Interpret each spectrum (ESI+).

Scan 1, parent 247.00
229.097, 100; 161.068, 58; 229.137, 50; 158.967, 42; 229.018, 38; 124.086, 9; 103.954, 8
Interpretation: Likely inorganic or metal-containing ion. This scan alone may not settle the call. Confidence 0.78. Retention 7.5 min.

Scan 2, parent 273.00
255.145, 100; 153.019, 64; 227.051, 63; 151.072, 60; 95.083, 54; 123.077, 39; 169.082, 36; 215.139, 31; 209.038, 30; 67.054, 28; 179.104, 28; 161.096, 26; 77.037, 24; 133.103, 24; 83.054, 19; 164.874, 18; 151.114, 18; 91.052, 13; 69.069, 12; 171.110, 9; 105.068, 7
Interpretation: Small ions: 67.054 C5H7+. Formula: undetermined. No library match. Retention 7.5 min.

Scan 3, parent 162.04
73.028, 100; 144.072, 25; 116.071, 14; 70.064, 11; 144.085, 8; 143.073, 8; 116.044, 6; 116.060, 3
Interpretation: Small ions: 73.028 C3H5O2+. Formula: undetermined. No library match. Retention 7.5 min.

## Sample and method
Organism: Mus musculus
MS platform: ABI Sciex 5600 TripleTOF
Material: serum
Treatment: none (chow diet)
Genotype: wild type
Title: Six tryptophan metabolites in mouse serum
